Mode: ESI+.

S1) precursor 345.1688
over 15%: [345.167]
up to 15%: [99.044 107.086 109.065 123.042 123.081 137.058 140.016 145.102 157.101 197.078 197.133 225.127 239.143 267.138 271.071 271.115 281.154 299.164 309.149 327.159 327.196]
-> Losses from the precursor: H2O to 327.159, 2 H2O to 309.149, CH2O2 to 299.164, CH2O2 + H2O to 281.154. Fragments with one fitting formula: 157.101 C12H13+, 145.102 C11H13+, 109.065 C7H9O+, 107.086 C8H11+, 99.044 C5H7O2+. tR 505 s.

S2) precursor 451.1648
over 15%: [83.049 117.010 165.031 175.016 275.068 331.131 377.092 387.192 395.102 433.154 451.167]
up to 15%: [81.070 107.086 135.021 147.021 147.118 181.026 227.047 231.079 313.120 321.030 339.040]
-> Tentative composition C19H33O8P2+. tR 505 s.
Annotated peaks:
  81.070 C6H9+
  83.049 C5H7O+
  107.086 C8H11+
  135.021 C4H8O3P+
  147.021 C5H8O3P+
  147.118 C11H15+
  165.031 C5H10O4P+
  175.016 C6H8O4P+
  181.026 C5H10O5P+
  227.047 C10H12O4P+
  231.079 C10H16O4P+
  313.120 C15H22O5P+
  339.040 C11H17O8P2+
  377.092 C15H23O7P2+
  395.102 C15H25O8P2+
  433.154 C19H31O7P2+
  451.167 C19H33O8P2+ precursor

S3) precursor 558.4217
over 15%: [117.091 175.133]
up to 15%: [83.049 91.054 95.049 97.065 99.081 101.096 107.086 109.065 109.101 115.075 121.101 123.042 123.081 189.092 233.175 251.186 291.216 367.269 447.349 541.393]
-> [M+NH4]+ of C27H56O10; best candidate, uncertain: PPG (9), CC(O)COC(C)COC(C)COC(C)COC(C)COC(C)COC(C)COC(C)COC(C)CO. Likely class: Organooxygen compounds. tR 509 s.
Annotated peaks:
  97.065 C6H9O+
  99.081 C6H11O+
  115.075 C6H11O2+
  117.091 C6H13O2+
  175.133 C9H19O3+
  233.175 C12H25O4+
Possible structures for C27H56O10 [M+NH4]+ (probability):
  PPG (9), CC(O)COC(C)COC(C)COC(C)COC(C)COC(C)COC(C)COC(C)COC(C)CO 0.67
  something else 0.33

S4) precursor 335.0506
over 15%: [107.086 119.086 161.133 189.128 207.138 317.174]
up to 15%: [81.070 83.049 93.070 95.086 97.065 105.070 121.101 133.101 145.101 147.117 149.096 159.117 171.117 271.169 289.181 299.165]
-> Fragments with one fitting formula: 133.101 C10H13+, 121.101 C9H13+, 119.086 C9H11+, 107.086 C8H11+, 105.070 C8H9+, 97.065 C6H9O+, 95.086 C7H11+, 93.070 C7H9+, 83.049 C5H7O+, 81.070 C6H9+. tR 509 s.

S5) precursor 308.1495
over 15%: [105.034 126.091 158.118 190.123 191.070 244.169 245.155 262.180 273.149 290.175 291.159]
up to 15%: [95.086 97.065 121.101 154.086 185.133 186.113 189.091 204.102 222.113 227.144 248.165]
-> Fragments with one fitting formula: 158.118 C8H16NO2+, 154.086 C8H12NO2+, 126.091 C7H12NO+, 121.101 C9H13+, 97.065 C6H9O+, 95.086 C7H11+. tR 510 s.

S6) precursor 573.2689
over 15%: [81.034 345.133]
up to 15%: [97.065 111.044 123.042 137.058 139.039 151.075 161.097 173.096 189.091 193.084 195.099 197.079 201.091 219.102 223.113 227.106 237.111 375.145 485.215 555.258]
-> Likely formula C31H40O10 ([M+H]+, ion C31H41O10+). tR 510 s.
Annotated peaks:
  81.034 C5H5O+
  111.044 C6H7O2+
  139.039 C7H7O3+
  161.097 C11H13O+
  173.096 C12H13O+
  189.091 C12H13O2+
  201.091 C13H13O2+
  345.133 C19H21O6+
  555.258 C31H39O9+

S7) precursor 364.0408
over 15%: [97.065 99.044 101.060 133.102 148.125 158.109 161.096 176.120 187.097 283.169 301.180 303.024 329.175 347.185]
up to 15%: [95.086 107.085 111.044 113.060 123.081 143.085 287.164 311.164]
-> Fragments with one fitting formula: 143.085 C11H11+, 133.102 C10H13+, 113.060 C6H9O2+, 111.044 C6H7O2+, 107.085 C8H11+, 101.060 C5H9O2+, 99.044 C5H7O2+, 97.065 C6H9O+, 95.086 C7H11+. tR 511 s.

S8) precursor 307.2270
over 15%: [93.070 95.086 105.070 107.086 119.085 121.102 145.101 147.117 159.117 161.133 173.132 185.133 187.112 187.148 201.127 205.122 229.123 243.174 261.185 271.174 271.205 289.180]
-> Likely formula C19H30O3 ([M+H]+, ion C19H31O3+). tR 512 s.
Annotated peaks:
  93.070 C7H9+
  95.086 C7H11+
  105.070 C8H9+
  107.086 C8H11+
  119.085 C9H11+
  121.102 C9H13+
  145.101 C11H13+
  147.117 C11H15+
  159.117 C12H15+
  161.133 C12H17+
  173.132 C13H17+
  187.148 C14H19+
  205.122 C13H17O2+
  243.174 C17H23O+
  261.185 C17H25O2+
  271.205 C19H27O+
Possible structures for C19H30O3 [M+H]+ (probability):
  Xylarinorditerpene H, CC12CCOC1C1=CCC3C(C)(O)C(O)CCC3(C)C1CC2 0.06
  C=C1C(O)CC2C(C)(CO)CCCC2(C)C1CC=C(C)C=O 0.05
  Oxandrolone, CC12COC(=O)CC1CCC1C2CCC2(C)C1CCC2(C)O 0.05
  something else 0.84

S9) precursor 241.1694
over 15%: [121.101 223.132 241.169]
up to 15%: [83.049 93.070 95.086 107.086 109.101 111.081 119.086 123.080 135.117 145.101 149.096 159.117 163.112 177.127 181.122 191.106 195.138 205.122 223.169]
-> Fragments with one fitting formula: 159.117 C12H15+, 145.101 C11H13+, 135.117 C10H15+, 121.101 C9H13+, 119.086 C9H11+, 109.101 C8H13+, 107.086 C8H11+, 95.086 C7H11+, 93.070 C7H9+. tR 514 s.

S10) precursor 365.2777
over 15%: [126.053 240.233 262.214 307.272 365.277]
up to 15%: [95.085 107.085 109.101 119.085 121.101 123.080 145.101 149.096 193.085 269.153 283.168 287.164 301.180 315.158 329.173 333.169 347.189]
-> Tentatively Lauramidopropyl betaine, CCCCCCCCCCCC(=O)NCCC[N+](C)(C)CC(=O)[O-] or a related isomer (C19H38N2O3, [M+Na]+). A better scan would help confirm this. tR 514 s.
Annotated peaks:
  95.085 C7H11+
  107.085 C8H11+
  109.101 C8H13+
  119.085 C9H11+
  121.101 C9H13+
  126.053 C4H9NNaO2+
  145.101 C11H13+
  149.096 C10H13O+
  193.085 C9H14NaO3+
  240.233 C15H30NO+
  262.214 C15H29NNaO+
  307.272 C17H36N2NaO+
  365.277 C19H38N2NaO3+ precursor
Possible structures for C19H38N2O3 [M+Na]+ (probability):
  Lauramidopropyl betaine, CCCCCCCCCCCC(=O)NCCC[N+](C)(C)CC(=O)[O-] 0.58
  something else 0.42

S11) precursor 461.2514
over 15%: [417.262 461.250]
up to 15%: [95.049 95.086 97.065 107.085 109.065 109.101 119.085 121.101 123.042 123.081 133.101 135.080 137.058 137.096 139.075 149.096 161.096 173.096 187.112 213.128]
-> Tentative composition C24H38NaO7+. tR 515 s.
Annotated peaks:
  95.049 C6H7O+
  95.086 C7H11+
  97.065 C6H9O+
  107.085 C8H11+
  109.065 C7H9O+
  109.101 C8H13+
  119.085 C9H11+
  121.101 C9H13+
  123.042 C5H8NaO2+
  133.101 C10H13+
  135.080 C9H11O+
  137.058 C6H10NaO2+
  137.096 C9H13O+
  139.075 C8H11O2+
  149.096 C10H13O+
  161.096 C11H13O+
  173.096 C12H13O+
  187.112 C13H15O+
  213.128 C15H17O+
  417.262 C23H38NaO5+
  461.250 C24H38NaO7+ precursor

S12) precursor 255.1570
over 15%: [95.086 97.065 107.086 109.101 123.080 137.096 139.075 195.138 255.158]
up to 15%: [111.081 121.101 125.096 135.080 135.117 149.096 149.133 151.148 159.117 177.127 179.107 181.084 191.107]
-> Likely formula C12H24O4 ([M+Na]+, ion C12H24NaO4+). A better scan would help confirm this. tR 515 s.
Annotated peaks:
  95.086 C7H11+
  97.065 C6H9O+
  107.086 C8H11+
  109.101 C8H13+
  111.081 C7H11O+
  121.101 C9H13+
  125.096 C8H13O+
  135.080 C9H11O+
  135.117 C10H15+
  137.096 C9H13O+
  139.075 C8H11O2+
  149.096 C10H13O+
  149.133 C11H17+
  151.148 C11H19+
  159.117 C12H15+
  177.127 C12H17O+
  181.084 C8H14NaO3+
  195.138 C12H19O2+
  255.158 C12H24NaO4+ precursor

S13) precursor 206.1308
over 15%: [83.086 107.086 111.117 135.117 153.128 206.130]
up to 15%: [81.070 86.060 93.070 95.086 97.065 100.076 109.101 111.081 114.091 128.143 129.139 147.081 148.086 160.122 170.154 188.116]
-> Tentative composition C10H21ClNO+. tR 516 s.
Annotated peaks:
  81.070 C6H9+
  83.086 C6H11+
  86.060 C4H8NO+
  93.070 C7H9+
  95.086 C7H11+
  97.065 C6H9O+
  100.076 C5H10NO+
  107.086 C8H11+
  109.101 C8H13+
  111.081 C7H11O+
  111.117 C8H15+
  114.091 C6H12NO+
  128.143 C8H18N+
  170.154 C10H20NO+
  206.130 C10H21ClNO+ precursor

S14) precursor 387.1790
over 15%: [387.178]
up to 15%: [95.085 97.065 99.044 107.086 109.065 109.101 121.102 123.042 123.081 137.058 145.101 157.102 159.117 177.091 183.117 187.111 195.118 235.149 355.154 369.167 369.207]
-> Tentative composition C20H28NaO6+. A better scan would help confirm this. tR 517 s.
Annotated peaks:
  95.085 C7H11+
  97.065 C6H9O+
  99.044 C5H7O2+
  107.086 C8H11+
  109.065 C7H9O+
  109.101 C8H13+
  121.102 C9H13+
  123.042 C5H8NaO2+
  137.058 C6H10NaO2+
  145.101 C11H13+
  157.102 C12H13+
  159.117 C12H15+
  177.091 C11H13O2+
  183.117 C14H15+
  187.111 C13H15O+
  195.118 C15H15+
  235.149 C18H19+
  369.167 C20H26NaO5+
  387.178 C20H28NaO6+ precursor

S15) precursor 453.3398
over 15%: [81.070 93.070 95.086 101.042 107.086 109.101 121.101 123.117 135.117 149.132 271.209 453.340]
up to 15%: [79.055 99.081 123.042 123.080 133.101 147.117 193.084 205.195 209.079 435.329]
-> Losses from the precursor: H2O to 435.329. Tentative formulas, best first: C27H49O3S+, score 0.62. If C27H49O3S+: main product ions: 435.329 C27H47O2S+, 271.209 C16H31OS+, 205.195 C15H25+, 149.132 C11H17+, 147.117 C11H15+, 135.117 C10H15+, 133.101 C10H13+, 123.117 C9H15+, 121.101 C9H13+, 109.101 C8H13+, 107.086 C8H11+, 101.042 C5H9S+, 99.081 C6H11O+, 95.086 C7H11+, 93.070 C7H9+, 81.070 C6H9+, 79.055 C6H7+. tR 521 s.

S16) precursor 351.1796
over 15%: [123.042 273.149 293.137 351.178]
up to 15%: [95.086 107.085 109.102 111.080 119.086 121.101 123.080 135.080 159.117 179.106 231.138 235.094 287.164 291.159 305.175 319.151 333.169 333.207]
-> Losses from the precursor: H2O to 333.169, CH2O2 to 305.175, C2H4O2 to 291.159, CH2O2 + H2O to 287.164. Fragments with one fitting formula: 135.080 C9H11O+, 119.086 C9H11+, 111.080 C7H11O+, 109.102 C8H13+, 107.085 C8H11+, 95.086 C7H11+. tR 522 s.

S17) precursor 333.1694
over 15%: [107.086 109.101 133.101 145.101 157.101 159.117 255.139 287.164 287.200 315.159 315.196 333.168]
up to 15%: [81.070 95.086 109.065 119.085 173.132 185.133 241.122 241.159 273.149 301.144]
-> Ion formula C19H25O5+; adduct and structure open. tR 524 s.
Annotated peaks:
  81.070 C6H9+
  95.086 C7H11+
  107.086 C8H11+
  109.065 C7H9O+
  109.101 C8H13+
  119.085 C9H11+
  133.101 C10H13+
  145.101 C11H13+
  157.101 C12H13+
  159.117 C12H15+
  173.132 C13H17+
  185.133 C14H17+
  241.122 C16H17O2+
  241.159 C17H21O+
  273.149 C17H21O3+
  287.164 C18H23O3+
  301.144 C18H21O4+
  315.159 C19H23O4+
  333.168 C19H25O5+ precursor

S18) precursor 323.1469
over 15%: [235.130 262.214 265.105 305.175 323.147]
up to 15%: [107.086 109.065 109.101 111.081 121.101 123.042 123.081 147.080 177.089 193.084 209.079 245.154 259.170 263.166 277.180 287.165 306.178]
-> Likely formula C15H24O6 ([M+Na]+, ion C15H24NaO6+). tR 525 s.
Annotated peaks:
  107.086 C8H11+
  109.065 C7H9O+
  109.101 C8H13+
  111.081 C7H11O+
  121.101 C9H13+
  123.042 C5H8NaO2+
  147.080 C10H11O+
  177.089 C9H14NaO2+
  193.084 C9H14NaO3+
  209.079 C9H14NaO4+
  235.130 C12H20NaO3+
  265.105 C12H18NaO5+
  323.147 C15H24NaO6+ precursor

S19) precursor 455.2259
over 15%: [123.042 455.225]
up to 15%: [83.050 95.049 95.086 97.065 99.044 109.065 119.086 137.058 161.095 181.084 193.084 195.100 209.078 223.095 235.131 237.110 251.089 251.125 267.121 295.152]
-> Likely formula C21H36O9 ([M+Na]+, ion C21H36NaO9+). tR 527 s.
Annotated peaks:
  83.050 C5H7O+
  95.049 C6H7O+
  95.086 C7H11+
  97.065 C6H9O+
  99.044 C5H7O2+
  109.065 C7H9O+
  119.086 C9H11+
  123.042 C5H8NaO2+
  137.058 C6H10NaO2+
  181.084 C8H14NaO3+
  193.084 C9H14NaO3+
  195.100 C9H16NaO3+
  209.078 C9H14NaO4+
  223.095 C10H16NaO4+
  235.131 C12H20NaO3+
  237.110 C11H18NaO4+
  251.089 C11H16NaO5+
  251.125 C12H20NaO4+
  267.121 C12H20NaO5+
  295.152 C14H24NaO5+
  455.225 C21H36NaO9+ precursor

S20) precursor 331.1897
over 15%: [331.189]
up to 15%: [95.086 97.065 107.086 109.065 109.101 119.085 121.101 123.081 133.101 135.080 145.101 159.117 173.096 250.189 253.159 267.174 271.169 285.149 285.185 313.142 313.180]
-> Tentative composition C20H27O4+. tR 528 s.
Annotated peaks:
  95.086 C7H11+
  97.065 C6H9O+
  107.086 C8H11+
  109.065 C7H9O+
  109.101 C8H13+
  119.085 C9H11+
  121.101 C9H13+
  133.101 C10H13+
  135.080 C9H11O+
  145.101 C11H13+
  159.117 C12H15+
  173.096 C12H13O+
  253.159 C18H21O+
  267.174 C19H23O+
  271.169 C18H23O2+
  285.149 C18H21O3+
  285.185 C19H25O2+
  313.180 C20H25O3+
  331.189 C20H27O4+ precursor

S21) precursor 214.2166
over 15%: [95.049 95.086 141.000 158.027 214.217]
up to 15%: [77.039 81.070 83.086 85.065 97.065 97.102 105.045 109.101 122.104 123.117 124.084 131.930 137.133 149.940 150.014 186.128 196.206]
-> Likely formula C13H27NO ([M+H]+, ion C13H28NO+). tR 529 s.

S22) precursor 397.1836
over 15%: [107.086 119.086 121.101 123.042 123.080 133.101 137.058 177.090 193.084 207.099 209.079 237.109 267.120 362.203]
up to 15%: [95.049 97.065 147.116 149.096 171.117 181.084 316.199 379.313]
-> Likely formula C18H30O8 ([M+Na]+, ion C18H30NaO8+). A better scan would help confirm this. tR 531 s.
Annotated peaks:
  95.049 C6H7O+
  97.065 C6H9O+
  107.086 C8H11+
  119.086 C9H11+
  121.101 C9H13+
  123.042 C5H8NaO2+
  133.101 C10H13+
  137.058 C6H10NaO2+
  147.116 C11H15+
  149.096 C10H13O+
  171.117 C13H15+
  181.084 C8H14NaO3+
  193.084 C9H14NaO3+
  207.099 C10H16NaO3+
  209.079 C9H14NaO4+
  237.109 C11H18NaO4+
  267.120 C12H20NaO5+

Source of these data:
Source given for the study: environmental samples
MS platform: Q Exactive
Study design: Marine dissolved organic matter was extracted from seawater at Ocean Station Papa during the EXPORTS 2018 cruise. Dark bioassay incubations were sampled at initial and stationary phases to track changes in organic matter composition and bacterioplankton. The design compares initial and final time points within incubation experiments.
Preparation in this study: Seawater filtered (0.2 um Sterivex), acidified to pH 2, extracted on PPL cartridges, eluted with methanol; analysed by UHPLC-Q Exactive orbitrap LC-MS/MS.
Sample: material: seawater dissolved organic matter extract; extract: PPL solid-phase extraction, methanol eluate; setting: dark incubation experiment; time: initial
Study: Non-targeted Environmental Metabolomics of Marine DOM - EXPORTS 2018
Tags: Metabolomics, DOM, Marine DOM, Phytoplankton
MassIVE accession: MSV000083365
